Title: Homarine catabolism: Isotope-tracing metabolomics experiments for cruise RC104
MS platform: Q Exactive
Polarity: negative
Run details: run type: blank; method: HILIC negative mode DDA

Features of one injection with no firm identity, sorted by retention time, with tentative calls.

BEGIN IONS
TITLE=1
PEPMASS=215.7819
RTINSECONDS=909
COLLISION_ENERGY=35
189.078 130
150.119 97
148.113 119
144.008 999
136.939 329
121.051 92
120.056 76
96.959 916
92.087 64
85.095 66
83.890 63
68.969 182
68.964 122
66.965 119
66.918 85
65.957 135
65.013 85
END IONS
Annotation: Reads as inorganic or metal-containing ion. (p = 0.80)

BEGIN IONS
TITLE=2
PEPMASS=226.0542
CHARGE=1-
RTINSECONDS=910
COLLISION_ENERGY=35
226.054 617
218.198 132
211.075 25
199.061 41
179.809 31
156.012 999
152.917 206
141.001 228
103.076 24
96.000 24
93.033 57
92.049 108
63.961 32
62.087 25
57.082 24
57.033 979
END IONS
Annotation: Ion formula probably C10H12NO3S-. The call may need more than this one scan.

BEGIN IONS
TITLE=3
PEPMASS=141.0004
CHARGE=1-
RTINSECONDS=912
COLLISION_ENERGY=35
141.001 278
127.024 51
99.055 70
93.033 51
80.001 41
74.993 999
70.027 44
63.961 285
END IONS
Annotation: Reads as inorganic or metal-containing ion. This scan alone may not settle the call. (p = 0.78)

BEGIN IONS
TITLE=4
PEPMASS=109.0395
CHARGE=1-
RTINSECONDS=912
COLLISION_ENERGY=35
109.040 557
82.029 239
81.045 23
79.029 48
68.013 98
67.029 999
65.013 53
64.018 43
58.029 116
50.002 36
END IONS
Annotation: Mass differences fit HCN to 82.029, C2H2O to 67.029.

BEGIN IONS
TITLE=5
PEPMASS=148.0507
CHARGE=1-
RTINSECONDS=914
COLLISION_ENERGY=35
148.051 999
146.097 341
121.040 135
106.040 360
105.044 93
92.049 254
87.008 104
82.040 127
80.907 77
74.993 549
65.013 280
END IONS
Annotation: Mass differences fit HCN to 121.040, C2H2O to 106.040, HNCO to 105.044.

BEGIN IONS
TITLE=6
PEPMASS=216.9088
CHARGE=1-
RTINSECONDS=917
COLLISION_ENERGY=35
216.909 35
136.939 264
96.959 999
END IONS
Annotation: Reads as inorganic or metal-containing ion. This scan alone may not settle the call. (p = 0.78)

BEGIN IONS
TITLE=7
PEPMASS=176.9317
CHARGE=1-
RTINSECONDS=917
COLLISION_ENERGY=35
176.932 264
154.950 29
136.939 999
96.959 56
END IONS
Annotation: Reads as inorganic or metal-containing ion. (p = 0.80)

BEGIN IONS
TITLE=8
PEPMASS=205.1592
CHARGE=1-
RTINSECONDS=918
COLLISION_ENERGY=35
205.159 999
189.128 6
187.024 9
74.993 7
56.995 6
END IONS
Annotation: Ion formula probably C14H21O-. This scan alone may not settle the call.
